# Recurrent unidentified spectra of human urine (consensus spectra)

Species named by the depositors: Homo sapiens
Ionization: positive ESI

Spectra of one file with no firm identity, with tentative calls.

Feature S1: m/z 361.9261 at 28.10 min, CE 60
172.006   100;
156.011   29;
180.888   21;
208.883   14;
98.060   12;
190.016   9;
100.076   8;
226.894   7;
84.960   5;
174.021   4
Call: Low-mass fragments fit 100.076 C5H10NO+, 98.060 C5H8NO+.

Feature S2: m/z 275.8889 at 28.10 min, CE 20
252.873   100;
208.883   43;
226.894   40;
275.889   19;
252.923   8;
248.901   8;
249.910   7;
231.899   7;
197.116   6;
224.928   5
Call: Reads as inorganic or metal-containing ion. (p = 0.80)

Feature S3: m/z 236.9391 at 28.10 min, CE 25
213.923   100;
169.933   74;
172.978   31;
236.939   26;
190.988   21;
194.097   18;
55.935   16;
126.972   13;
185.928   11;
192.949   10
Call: Reads as inorganic or metal-containing ion. (p = 0.80)

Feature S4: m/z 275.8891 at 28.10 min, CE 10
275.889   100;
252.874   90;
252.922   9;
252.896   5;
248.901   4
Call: Reads as inorganic or metal-containing ion. (p = 0.80)

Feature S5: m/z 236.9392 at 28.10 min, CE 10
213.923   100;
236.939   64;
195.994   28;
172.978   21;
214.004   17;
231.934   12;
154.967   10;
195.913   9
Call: Reads as inorganic or metal-containing ion. (p = 0.80)

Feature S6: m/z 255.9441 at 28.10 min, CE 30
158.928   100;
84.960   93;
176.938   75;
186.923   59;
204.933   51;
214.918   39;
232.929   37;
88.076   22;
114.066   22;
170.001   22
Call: Reads as inorganic or metal-containing ion. (p = 0.65)

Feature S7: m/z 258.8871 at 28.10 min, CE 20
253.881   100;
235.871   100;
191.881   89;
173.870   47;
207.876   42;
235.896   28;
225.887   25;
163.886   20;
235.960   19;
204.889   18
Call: Unassigned.

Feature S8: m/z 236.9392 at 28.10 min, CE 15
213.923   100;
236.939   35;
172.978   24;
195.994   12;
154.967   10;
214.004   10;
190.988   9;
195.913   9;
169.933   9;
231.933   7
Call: Reads as inorganic or metal-containing ion. (p = 0.80)

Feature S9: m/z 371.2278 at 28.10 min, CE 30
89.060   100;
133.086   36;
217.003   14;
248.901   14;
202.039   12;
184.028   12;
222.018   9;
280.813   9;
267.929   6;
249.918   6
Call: Tentatively Octaethylene glycol, OCCOCCOCCOCCOCCOCCOCCOCCO (C16H34O9, [M+H]+). (p = 0.67).
Peak assignments: 133.086 C6H13O3+ | 89.060 C4H9O2+
Ranked candidates for C16H34O9 [M+H]+: Octaethylene glycol, OCCOCCOCCOCCOCCOCCOCCOCCO, p=0.67 | not listed, p=0.33

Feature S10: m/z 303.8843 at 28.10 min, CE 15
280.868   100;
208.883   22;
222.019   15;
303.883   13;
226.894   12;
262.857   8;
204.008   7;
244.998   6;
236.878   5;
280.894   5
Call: Reads as inorganic or metal-containing ion. (p = 0.65)

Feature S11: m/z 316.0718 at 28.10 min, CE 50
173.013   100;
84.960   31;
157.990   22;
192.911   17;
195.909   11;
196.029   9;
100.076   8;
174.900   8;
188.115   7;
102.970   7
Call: Reads as metal adduct ion. (p = 0.55)

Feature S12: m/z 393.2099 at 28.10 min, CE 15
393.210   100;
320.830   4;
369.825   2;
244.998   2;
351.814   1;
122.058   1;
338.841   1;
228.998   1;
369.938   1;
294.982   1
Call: Ion formula probably C16H34NaO9+. Another ion of the same compound would help confirm this.

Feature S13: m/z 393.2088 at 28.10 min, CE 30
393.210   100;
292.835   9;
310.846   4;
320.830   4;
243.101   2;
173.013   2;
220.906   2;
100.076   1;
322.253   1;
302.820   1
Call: Ion formula probably C16H34NaO9+. Another ion of the same compound would help confirm this.

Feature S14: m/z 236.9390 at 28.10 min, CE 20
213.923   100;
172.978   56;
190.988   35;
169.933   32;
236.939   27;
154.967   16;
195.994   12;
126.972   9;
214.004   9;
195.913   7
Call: Reads as inorganic or metal-containing ion. (p = 0.80)

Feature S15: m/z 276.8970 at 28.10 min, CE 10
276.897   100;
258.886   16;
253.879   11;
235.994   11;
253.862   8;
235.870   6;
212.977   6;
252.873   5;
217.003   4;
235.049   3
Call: Reads as inorganic or metal-containing ion. (p = 0.80)

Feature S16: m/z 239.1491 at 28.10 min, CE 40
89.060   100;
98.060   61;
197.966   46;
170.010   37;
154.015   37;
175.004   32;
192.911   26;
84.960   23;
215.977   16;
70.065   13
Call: Low-mass fragments fit 98.060 C5H8NO+, 89.060 C4H9O2+, 70.065 C4H8N+.

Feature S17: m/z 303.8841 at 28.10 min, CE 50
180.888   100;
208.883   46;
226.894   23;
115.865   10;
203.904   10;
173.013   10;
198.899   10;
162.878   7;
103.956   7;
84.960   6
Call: Reads as inorganic or metal-containing ion. (p = 0.65)

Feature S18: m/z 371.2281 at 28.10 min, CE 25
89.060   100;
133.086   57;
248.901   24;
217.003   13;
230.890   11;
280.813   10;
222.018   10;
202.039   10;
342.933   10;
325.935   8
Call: Tentatively Octaethylene glycol, OCCOCCOCCOCCOCCOCCOCCOCCO (C16H34O9, [M+H]+). (p = 0.67).
Peak assignments: 133.086 C6H13O3+ | 89.060 C4H9O2+
Ranked candidates for C16H34O9 [M+H]+: Octaethylene glycol, OCCOCCOCCOCCOCCOCCOCCOCCO, p=0.67 | not listed, p=0.33

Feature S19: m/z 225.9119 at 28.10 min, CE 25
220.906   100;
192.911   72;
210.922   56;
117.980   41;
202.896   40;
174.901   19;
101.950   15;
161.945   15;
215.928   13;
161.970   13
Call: Reads as inorganic or metal-containing ion. (p = 0.80)

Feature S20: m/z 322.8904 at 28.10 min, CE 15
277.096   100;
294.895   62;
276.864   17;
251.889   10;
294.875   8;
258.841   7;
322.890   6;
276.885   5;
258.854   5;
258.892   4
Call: Reads as inorganic or metal-containing ion. (p = 0.80)

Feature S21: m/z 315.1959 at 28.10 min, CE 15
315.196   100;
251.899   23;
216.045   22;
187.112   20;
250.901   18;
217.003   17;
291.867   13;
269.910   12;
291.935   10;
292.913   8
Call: Ion formula probably C20H27O3+.

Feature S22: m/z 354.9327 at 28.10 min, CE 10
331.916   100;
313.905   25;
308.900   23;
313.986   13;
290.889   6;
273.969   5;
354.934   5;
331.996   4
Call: Reads as inorganic or metal-containing ion. (p = 0.80)

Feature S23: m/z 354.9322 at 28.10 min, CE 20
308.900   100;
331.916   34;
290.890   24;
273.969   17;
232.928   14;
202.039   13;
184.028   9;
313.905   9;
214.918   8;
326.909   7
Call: Reads as inorganic or metal-containing ion. (p = 0.80)

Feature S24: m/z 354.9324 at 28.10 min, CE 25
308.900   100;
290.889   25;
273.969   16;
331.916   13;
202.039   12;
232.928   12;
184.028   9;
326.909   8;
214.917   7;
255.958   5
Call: Reads as inorganic or metal-containing ion. (p = 0.80)

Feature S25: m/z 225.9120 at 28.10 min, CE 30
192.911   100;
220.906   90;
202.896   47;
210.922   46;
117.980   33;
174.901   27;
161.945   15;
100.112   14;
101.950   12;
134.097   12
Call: Reads as inorganic or metal-containing ion. (p = 0.65)

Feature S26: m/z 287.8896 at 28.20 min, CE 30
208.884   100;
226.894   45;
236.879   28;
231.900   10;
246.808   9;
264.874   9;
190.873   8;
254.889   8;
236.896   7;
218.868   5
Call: Reads as inorganic or metal-containing ion. (p = 0.80)

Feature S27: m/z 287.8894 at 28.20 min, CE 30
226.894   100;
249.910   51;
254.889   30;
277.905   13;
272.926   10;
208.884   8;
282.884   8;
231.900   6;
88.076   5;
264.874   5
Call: Reads as inorganic or metal-containing ion. (p = 0.80)

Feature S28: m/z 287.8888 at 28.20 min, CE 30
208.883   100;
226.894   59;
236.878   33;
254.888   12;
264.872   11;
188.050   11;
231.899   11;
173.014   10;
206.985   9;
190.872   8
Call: Reads as inorganic or metal-containing ion. (p = 0.80)

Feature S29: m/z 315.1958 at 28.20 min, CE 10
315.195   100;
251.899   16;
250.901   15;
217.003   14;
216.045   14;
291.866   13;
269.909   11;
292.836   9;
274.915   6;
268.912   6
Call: Ion formula probably C20H27O3+.

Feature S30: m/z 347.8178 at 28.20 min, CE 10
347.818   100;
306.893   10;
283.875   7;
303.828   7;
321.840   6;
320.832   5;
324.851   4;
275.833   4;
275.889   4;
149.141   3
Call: Reads as inorganic or metal-containing ion. (p = 0.65)

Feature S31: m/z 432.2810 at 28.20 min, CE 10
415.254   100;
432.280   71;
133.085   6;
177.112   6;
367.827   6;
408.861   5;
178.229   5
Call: Ion formula probably C18H42NO10+. A better scan would help confirm this. (p = 0.80).
Peak assignments: 432.280 C18H42NO10+ (precursor) | 415.254 C18H39O10+ | 177.112 C8H17O4+ | 133.085 C6H13O3+

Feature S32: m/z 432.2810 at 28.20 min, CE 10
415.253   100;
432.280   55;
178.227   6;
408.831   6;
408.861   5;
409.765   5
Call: Ion formula probably C18H42NO10+. A better scan would help confirm this. (p = 0.80).
Peak assignments: 432.280 C18H42NO10+ (precursor) | 415.253 C18H39O10+

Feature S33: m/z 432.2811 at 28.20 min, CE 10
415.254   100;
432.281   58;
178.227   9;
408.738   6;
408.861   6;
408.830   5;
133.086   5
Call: Ion formula probably C18H42NO10+. A better scan would help confirm this. (p = 0.80).
Peak assignments: 432.281 C18H42NO10+ (precursor) | 415.254 C18H39O10+ | 133.086 C6H13O3+

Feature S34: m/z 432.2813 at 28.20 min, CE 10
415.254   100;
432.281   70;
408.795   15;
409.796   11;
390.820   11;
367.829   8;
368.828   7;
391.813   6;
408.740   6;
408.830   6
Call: Ion formula probably C18H42NO10+. A better scan would help confirm this. (p = 0.80).
Peak assignments: 432.281 C18H42NO10+ (precursor) | 415.254 C18H39O10+
